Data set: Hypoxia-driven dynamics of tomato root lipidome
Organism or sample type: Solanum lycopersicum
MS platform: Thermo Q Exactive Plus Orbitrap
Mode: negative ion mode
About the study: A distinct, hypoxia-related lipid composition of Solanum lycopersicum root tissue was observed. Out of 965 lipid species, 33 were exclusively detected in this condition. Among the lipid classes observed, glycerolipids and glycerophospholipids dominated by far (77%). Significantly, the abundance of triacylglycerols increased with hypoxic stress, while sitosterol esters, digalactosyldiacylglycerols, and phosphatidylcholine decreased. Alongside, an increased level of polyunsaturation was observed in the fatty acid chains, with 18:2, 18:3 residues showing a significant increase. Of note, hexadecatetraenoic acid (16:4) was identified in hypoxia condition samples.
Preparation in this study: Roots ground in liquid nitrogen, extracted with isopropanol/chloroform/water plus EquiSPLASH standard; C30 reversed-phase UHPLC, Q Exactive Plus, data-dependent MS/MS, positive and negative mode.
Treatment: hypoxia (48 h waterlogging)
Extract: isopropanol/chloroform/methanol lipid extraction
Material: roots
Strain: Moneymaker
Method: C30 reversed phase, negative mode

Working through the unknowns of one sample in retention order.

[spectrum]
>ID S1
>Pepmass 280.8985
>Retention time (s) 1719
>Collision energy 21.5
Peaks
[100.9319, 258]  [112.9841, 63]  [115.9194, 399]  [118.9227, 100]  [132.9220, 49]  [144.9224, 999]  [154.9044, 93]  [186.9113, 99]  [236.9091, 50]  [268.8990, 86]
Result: Likely inorganic or metal-containing ion.

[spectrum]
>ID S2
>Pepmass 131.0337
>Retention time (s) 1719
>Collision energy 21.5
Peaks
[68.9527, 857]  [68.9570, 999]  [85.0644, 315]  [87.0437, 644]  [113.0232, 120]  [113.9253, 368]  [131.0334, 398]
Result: Precursor loses H2O to 113.0232, CO2 to 87.0437.

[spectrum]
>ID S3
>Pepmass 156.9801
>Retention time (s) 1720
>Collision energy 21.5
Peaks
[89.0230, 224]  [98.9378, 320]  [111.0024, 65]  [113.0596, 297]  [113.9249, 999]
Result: Likely inorganic or metal-containing ion. This scan alone may not settle the call. The spectrum may be mixed.

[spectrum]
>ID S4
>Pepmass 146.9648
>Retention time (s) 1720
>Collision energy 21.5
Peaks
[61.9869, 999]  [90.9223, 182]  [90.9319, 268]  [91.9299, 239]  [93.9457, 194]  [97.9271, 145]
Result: Likely inorganic or metal-containing ion. The spectrum may be mixed.

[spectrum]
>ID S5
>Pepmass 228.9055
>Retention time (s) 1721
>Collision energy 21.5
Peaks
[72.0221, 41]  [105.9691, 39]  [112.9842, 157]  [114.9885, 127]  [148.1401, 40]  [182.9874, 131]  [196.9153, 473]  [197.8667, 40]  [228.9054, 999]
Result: Likely inorganic or metal-containing ion.

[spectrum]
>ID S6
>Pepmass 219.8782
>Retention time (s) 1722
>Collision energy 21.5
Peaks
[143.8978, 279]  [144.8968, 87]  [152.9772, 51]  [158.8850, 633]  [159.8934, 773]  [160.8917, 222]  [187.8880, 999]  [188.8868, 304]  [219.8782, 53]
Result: Likely inorganic or metal-containing ion.

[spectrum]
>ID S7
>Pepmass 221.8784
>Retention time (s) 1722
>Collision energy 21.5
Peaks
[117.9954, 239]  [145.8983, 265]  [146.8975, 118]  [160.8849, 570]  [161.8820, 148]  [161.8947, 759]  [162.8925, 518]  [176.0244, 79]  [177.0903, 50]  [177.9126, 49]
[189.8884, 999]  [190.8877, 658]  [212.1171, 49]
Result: Likely inorganic or metal-containing ion.

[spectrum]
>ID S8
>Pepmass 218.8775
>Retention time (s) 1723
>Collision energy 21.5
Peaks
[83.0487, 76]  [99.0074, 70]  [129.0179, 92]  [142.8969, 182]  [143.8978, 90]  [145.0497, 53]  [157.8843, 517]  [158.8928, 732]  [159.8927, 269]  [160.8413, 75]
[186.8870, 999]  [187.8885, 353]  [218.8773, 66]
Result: Likely inorganic or metal-containing ion.

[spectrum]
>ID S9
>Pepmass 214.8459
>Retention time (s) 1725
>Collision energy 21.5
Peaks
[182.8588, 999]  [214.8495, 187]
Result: Likely inorganic or metal-containing ion. This scan alone may not settle the call. The spectrum may be mixed.

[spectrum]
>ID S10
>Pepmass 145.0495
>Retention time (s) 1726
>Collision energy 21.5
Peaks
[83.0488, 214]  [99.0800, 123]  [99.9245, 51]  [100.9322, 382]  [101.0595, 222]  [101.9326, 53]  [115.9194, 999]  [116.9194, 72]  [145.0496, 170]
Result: Likely inorganic or metal-containing ion. This scan alone may not settle the call. The spectrum may be mixed.

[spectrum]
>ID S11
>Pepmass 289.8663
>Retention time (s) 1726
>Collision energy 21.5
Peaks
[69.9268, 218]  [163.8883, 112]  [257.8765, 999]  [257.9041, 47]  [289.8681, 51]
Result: Likely inorganic or metal-containing ion. This scan alone may not settle the call.

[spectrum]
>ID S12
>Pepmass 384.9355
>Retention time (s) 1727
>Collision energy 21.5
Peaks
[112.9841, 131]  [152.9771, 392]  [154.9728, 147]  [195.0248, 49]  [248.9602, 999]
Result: Likely inorganic or metal-containing ion.

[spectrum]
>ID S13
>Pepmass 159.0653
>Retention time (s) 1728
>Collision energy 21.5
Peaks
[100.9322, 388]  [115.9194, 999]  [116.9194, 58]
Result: Likely inorganic or metal-containing ion. The spectrum may be mixed.

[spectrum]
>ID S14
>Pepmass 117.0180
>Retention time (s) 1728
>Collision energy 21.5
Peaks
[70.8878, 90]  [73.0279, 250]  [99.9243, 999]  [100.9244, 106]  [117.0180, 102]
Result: Likely inorganic or metal-containing ion. This scan alone may not settle the call. The spectrum may be mixed.

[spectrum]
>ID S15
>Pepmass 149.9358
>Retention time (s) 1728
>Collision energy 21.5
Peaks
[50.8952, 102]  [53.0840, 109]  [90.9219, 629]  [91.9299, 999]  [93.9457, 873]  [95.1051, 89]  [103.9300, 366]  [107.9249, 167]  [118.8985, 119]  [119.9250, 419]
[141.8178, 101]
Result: Likely inorganic or metal-containing ion.
